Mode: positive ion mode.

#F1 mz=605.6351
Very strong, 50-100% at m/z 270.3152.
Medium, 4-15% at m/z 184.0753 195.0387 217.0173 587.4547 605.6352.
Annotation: Candidate ion formulas, none certain: C40H81N2O+, score 0.24. Eluted at 239 s.

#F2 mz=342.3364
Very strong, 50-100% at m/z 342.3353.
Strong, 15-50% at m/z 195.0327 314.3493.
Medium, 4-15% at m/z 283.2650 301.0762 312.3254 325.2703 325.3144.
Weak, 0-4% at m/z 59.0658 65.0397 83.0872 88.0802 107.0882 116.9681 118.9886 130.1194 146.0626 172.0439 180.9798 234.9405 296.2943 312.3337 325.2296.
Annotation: Tentative composition C21H44NO2+. Eluted at 238 s.

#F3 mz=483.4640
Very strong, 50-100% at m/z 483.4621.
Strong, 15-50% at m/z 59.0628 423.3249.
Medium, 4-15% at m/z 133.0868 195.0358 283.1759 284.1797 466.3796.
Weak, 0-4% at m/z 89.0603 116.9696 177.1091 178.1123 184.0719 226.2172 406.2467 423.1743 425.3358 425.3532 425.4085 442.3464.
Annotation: By mass alone: 133.0868 C6H13O3+, 89.0603 C4H9O2+. Possible markers: 133.0868 (polyethylene glycol unit). Eluted at 258 s.

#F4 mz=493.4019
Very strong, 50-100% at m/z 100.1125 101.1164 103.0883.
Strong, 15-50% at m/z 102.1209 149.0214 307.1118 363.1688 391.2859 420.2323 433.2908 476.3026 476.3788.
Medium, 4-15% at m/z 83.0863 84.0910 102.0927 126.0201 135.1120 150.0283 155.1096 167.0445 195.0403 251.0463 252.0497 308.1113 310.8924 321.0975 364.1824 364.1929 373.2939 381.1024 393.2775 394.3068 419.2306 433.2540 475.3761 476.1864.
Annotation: By mass alone: 135.1120 C5H15N2O2+, 100.1125 C6H14N+, 83.0863 C6H11+. Eluted at 251 s.

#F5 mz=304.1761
Very strong, 50-100% at m/z 113.0606 [C6H9O2+].
Strong, 15-50% at m/z 304.1779 [precursor].
Medium, 4-15% at m/z 69.0362 287.1496 [C14H23O6+ (loss of NH3)].
Annotation: [M+NH4]+ of C14H22O6; a weak lead is C=C(C)C(=O)OCCOCCOCCOC(=O)C(=C)C or something close to it. (p = 0.52). Eluted at 264 s.
Ranked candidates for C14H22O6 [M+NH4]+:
0.47 C=C(C)C(=O)OCCOCCOCCOC(=O)C(=C)C
0.53 other

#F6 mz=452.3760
Very strong, 50-100% at m/z 343.3004 [C24H39O+] 435.3488 [C27H47O4+ (loss of NH3)] 452.3748 [precursor].
Strong, 15-50% at m/z 239.1491 325.2914 [C24H37+] 417.2971.
Medium, 4-15% at m/z 59.0625 81.0732 91.0559 93.0698 [C7H9+] 105.0724 119.0926 121.1006 [C9H13+] 133.0864 133.0996 135.1158 145.0986 149.0257 163.1083 171.1152 185.1335 [C14H17+] 189.1239 195.0361 199.1499 233.2152 243.2042 245.2293 247.2493 259.2422 [C19H31+] 299.2587 [C18H35O3+] 315.2699 315.3063 [C23H39+] 351.2643 417.3182.
Annotation: Probably MG 24:4, C27H46O4, as [M+NH4]+. A better scan would help confirm this. (p = 0.80). Eluted at 240 s.

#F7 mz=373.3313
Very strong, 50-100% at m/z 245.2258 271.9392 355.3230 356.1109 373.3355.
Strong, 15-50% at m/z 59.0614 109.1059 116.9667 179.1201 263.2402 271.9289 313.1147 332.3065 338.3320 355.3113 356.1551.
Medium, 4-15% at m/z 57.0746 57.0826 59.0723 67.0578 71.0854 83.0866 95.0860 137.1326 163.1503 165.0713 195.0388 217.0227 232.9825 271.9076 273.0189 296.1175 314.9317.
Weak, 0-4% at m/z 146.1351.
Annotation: Neutral losses: H2O to 355.3230. By mass alone: 137.1326 C10H17+, 95.0860 C7H11+, 83.0866 C6H11+, 71.0854 C5H11+, 59.0614 C2H7N2+. Eluted at 243 s.

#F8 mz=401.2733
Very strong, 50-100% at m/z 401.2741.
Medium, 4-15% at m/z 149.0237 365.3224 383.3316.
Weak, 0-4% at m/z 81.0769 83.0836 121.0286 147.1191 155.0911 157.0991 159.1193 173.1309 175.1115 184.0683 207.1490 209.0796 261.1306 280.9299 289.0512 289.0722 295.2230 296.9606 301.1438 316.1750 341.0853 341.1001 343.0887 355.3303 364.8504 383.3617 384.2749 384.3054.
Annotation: Tentative composition C19H37N4O5+. This spectrum alone may not be enough to confirm it. Eluted at 246 s.

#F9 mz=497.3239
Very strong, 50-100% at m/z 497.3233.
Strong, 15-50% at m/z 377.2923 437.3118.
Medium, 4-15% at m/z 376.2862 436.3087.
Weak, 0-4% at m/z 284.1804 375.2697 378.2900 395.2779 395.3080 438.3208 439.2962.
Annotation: Tentative composition C29H46NaO5+. Another ion of the same compound would help confirm this. Eluted at 275 s.

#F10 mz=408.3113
Very strong, 50-100% at m/z 149.0233 [C8H5O3+].
Strong, 15-50% at m/z 167.0339 [C8H7O4+] 391.2836 [C24H39O4+ (loss of NH3)].
Medium, 4-15% at m/z 71.0872 113.1330 [C8H17+] 261.1488 279.1595 [C16H23O4+].
Annotation: Ion C24H42NO4+, likely [M+NH4]+ of C24H38O4; structure open. (p = 0.86). Eluted at 246 s.
Ranked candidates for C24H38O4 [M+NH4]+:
0.30 Bis(2-ethylhexyl) terephthalate, CCCCC(CC)COC(=O)c1ccc(C(=O)OCC(CC)CCCC)cc1
0.09 bis(2-ethylhexyl) benzene-1,3-dicarboxylate, CCCCC(CC)COC(=O)c1cccc(C(=O)OCC(CC)CCCC)c1
0.06 dioctyl benzene-1,4-dicarboxylate, CCCCCCCCOC(=O)c1ccc(C(=O)OCCCCCCCC)cc1
0.04 bis(6-methylheptyl) benzene-1,3-dicarboxylate, CC(C)CCCCCOC(=O)c1cccc(C(=O)OCCCCCC(C)C)c1
0.04 dioctyl benzene-1,3-dicarboxylate, CCCCCCCCOC(=O)c1cccc(C(=O)OCCCCCCCC)c1
0.47 other

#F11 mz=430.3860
Very strong, 50-100% at m/z 321.3171 [C22H41O+] 395.3511 [C25H47O3+ (loss of H2O + NH3)] 413.3649 [C25H49O4+ (loss of NH3)].
Strong, 15-50% at m/z 303.3061 [C22H39+].
Medium, 4-15% at m/z 339.3235 430.3838.
Annotation: Ion C25H52NO4+, likely [M+NH4]+ of C25H48O4; structure open. (p = 0.97). Eluted at 287 s.

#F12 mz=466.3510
Very strong, 50-100% at m/z 431.3152 [C27H43O4+ (loss of H2O + NH3)].
Strong, 15-50% at m/z 119.0488 [C8H7O+] 193.0835 313.2745 [C19H37O3+].
Medium, 4-15% at m/z 195.0357 449.3227 466.3506 [precursor].
Annotation: Tentative composition C27H48NO5+. (p = 0.81). Eluted at 267 s.

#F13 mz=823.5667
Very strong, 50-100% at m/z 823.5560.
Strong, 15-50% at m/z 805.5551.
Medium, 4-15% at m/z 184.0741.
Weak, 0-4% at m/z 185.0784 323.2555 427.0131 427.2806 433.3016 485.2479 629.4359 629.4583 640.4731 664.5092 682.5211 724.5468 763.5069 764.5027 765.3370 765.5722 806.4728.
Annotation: Tentative composition C46H81NO9P+. What was isolated is the M+1 isotope of that ion. Eluted at 265 s.

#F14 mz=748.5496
Very strong, 50-100% at m/z 748.5489 [precursor].
Strong, 15-50% at m/z 184.0738 [C5H15NO4P+].
Medium, 4-15% at m/z 730.5307.
Weak, 0-4% at m/z 411.0431 494.3148 589.5019 607.4928 [C37H67O6+].
Annotation: Tentative composition C40H79NO9P+. (p = 0.65). Eluted at 288 s.

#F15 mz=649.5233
Very strong, 50-100% at m/z 184.0734 [C5H15NO4P+] 649.5258 [precursor].
Strong, 15-50% at m/z 312.3240.
Medium, 4-15% at m/z 509.1898.
Weak, 0-4% at m/z 519.4102.
Annotation: Ion C35H74N2O6P+, likely [M+H]+ of C35H73N2O6P; structure open. A better scan would help confirm this. (p = 0.80). Eluted at 288 s.

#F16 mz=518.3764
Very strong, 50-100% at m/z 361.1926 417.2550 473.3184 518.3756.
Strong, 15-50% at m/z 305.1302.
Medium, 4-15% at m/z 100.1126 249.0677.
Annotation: Neutral losses: C2H7N to 473.3184. Candidate ion formulas, none certain: C31H53NO3P+, score 0.08. Eluted at 284 s.

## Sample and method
Source: Homo sapiens
Strain: HepG2
Method: positive mode QTOF
Material: cultured liver cells
Dataset: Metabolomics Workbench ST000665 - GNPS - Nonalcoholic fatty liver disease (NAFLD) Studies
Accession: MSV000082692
